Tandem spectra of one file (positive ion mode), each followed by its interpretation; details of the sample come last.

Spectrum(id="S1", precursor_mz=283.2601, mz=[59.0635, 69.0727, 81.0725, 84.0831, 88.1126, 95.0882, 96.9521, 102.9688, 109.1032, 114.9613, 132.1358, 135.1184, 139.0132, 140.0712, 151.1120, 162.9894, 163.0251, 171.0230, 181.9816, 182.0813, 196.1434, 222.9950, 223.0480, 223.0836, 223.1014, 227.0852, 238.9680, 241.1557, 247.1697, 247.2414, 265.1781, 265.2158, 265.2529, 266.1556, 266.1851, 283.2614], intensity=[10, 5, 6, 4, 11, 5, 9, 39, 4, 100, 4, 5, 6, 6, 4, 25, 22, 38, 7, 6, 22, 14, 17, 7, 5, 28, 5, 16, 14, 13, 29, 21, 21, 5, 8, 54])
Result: No confident match or formula. Eluted at 13.5 min.

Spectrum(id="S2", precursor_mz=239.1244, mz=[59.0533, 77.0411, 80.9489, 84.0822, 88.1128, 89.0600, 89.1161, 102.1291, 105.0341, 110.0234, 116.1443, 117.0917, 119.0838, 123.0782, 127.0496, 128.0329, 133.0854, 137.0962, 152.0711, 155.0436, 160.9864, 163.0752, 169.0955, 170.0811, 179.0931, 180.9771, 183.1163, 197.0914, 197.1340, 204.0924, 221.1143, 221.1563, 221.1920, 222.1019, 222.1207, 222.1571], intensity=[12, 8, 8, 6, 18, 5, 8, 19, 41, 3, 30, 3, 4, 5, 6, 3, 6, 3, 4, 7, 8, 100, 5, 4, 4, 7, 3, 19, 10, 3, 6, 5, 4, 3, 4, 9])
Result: No annotation. Eluted at 14.1 min.

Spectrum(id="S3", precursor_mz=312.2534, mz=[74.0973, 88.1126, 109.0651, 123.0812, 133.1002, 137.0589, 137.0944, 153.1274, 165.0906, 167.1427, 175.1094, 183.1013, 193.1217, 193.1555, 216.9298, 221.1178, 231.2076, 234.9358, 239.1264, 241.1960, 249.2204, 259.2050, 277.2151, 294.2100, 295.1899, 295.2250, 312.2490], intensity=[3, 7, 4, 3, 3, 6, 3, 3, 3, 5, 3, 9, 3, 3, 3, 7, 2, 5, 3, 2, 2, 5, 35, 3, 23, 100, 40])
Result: C18H34NO3+; most likely C18H30O3 as [M+NH4]+. No structure assigned. Eluted at 15.0 min.
Chance of each structure for C18H30O3 [M+NH4]+: 18% 6-(5-octylfuran-2-yl)hexanoic acid, CCCCCCCCc1ccc(CCCCCC(=O)O)o1 | 3% 8-(5-hexylfuran-2-yl)octanoic acid, CCCCCCc1ccc(CCCCCCCC(=O)O)o1 | 79% other
Peak assignments: m/z 295.2250 C18H31O3+ loss of NH3 | m/z 277.2151 C18H29O2+ loss of H2O + NH3 | m/z 259.2050 C18H27O+ loss of 2 H2O + NH3 | m/z 183.1013 C10H15O3+ | m/z 167.1427 C11H19O+ | m/z 137.0589 C8H9O2+ | m/z 109.0651 C7H9O+

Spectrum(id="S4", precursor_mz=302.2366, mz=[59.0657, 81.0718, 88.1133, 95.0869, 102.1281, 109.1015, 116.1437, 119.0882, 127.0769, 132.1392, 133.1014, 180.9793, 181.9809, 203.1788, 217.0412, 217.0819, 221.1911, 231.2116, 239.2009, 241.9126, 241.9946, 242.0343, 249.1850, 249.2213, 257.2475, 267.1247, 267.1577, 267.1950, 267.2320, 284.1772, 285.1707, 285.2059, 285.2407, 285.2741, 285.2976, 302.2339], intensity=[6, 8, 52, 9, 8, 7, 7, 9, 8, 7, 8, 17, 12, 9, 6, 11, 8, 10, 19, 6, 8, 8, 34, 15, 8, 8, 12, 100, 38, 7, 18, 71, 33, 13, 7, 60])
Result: Fragments with one fitting formula: 116.1437 C7H18N+, 109.1015 C8H13+, 102.1281 C6H16N+. Eluted at 15.1 min.

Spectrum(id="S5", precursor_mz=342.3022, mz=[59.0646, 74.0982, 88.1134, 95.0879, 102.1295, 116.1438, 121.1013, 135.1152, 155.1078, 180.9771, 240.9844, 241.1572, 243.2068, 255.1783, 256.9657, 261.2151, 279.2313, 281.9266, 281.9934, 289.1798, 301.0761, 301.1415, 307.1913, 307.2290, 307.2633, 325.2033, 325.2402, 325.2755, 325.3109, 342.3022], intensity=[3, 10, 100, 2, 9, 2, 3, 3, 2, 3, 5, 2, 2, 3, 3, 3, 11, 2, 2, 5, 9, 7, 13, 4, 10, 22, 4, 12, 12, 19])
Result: Precursor loses NH3 to 325.2755, H2O + NH3 to 307.2633. Eluted at 15.1 min.

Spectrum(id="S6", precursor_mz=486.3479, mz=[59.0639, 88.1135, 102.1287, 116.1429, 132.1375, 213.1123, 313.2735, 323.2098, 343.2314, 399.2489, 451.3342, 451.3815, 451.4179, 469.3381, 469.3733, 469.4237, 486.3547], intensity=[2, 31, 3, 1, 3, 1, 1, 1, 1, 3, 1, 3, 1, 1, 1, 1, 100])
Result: Fragments with one fitting formula: 132.1375 C7H18NO+, 102.1287 C6H16N+. Eluted at 15.2 min.

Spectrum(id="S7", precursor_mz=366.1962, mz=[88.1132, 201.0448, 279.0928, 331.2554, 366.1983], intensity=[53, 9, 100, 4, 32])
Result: Candidate ion formulas, none certain: C25H24N3+, score 0.55. Under C25H24N3+: main product ions: 279.0928 C20H11N2+, 88.1132 C5H14N+. Eluted at 15.5 min.

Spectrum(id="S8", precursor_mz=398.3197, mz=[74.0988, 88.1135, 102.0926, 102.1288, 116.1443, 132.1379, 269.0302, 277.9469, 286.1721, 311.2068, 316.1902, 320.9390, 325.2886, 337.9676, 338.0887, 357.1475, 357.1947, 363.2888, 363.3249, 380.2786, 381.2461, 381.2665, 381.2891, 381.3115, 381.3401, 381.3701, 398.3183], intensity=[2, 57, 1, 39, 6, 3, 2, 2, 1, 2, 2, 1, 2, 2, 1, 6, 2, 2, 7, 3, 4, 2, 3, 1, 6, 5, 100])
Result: Fragments with one fitting formula: 116.1443 C7H18N+, 102.1288 C6H16N+. Eluted at 15.7 min.

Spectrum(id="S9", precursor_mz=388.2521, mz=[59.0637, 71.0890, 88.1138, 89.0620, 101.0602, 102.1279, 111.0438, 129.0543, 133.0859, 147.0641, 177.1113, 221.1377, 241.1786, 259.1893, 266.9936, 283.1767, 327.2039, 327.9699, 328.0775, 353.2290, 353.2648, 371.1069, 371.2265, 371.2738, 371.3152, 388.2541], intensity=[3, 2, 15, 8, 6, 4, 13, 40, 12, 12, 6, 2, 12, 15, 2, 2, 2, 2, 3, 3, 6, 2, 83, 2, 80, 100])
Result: [M+NH4]+ of C16H34O9; probably Octaethylene glycol, OCCOCCOCCOCCOCCOCCOCCOCCO or a near isomer. Eluted at 16.8 min.
Chance of each structure for C16H34O9 [M+NH4]+: 37% Octaethylene glycol, OCCOCCOCCOCCOCCOCCOCCOCCO | 63% other
Peak assignments: m/z 388.2541 C16H38NO9+ precursor | m/z 371.2265 C16H35O9+ loss of NH3 | m/z 259.1893 C14H27O4+ | m/z 241.1786 C14H25O3+ | m/z 177.1113 C8H17O4+ | m/z 147.0641 C6H11O4+ | m/z 133.0859 C6H13O3+ | m/z 129.0543 C6H9O3+ | m/z 111.0438 C6H7O2+ | m/z 101.0602 C5H9O2+

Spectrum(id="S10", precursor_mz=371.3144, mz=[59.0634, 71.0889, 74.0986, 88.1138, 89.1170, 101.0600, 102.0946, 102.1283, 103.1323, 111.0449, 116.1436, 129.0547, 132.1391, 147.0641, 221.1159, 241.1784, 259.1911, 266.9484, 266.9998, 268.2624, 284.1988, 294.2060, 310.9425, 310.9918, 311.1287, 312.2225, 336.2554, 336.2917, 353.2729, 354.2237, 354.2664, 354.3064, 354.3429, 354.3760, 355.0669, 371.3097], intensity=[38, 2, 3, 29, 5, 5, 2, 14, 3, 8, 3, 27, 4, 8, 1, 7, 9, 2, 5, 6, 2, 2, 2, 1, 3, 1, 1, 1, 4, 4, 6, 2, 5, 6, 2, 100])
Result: Fragments with one fitting formula: 132.1391 C7H18NO+, 116.1436 C7H18N+, 111.0449 C6H7O2+, 102.1283 C6H16N+. Eluted at 16.9 min.

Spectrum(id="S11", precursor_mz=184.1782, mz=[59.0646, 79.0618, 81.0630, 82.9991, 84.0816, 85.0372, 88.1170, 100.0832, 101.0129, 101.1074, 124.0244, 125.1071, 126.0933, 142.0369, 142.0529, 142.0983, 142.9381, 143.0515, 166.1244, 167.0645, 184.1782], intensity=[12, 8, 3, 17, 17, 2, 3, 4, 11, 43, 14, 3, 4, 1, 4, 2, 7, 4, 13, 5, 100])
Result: Not annotated. Eluted at 17.8 min.

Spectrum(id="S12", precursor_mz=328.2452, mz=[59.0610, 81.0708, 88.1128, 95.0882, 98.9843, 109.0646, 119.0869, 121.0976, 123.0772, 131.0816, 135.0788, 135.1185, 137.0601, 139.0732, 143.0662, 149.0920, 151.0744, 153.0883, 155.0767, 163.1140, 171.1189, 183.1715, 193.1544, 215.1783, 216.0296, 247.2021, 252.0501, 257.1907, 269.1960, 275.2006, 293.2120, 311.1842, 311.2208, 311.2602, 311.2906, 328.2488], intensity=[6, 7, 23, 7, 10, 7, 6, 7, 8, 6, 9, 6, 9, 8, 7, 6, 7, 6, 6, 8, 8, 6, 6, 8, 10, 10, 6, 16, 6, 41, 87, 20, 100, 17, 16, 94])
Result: Best ion formula, uncertain: C18H34NO4+. Eluted at 18.0 min.
Peak assignments: m/z 328.2488 C18H34NO4+ precursor | m/z 311.2208 C18H31O4+ loss of NH3 | m/z 293.2120 C18H29O3+ loss of H2O + NH3 | m/z 275.2006 C18H27O2+ loss of 2 H2O + NH3 | m/z 257.1907 C18H25O+ loss of H9NO3 | m/z 215.1783 C16H23+ | m/z 151.0744 C9H11O2+ | m/z 137.0601 C8H9O2+ | m/z 109.0646 C7H9O+ | m/z 81.0708 C6H9+

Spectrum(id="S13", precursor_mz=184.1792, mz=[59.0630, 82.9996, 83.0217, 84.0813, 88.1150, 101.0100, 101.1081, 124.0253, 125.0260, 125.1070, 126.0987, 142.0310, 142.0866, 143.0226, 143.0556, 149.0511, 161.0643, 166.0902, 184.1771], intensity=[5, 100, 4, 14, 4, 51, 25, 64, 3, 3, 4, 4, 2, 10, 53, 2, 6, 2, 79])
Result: No annotation. Eluted at 18.2 min.

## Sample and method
Run type: standard
Material: standard lipid mix
Title: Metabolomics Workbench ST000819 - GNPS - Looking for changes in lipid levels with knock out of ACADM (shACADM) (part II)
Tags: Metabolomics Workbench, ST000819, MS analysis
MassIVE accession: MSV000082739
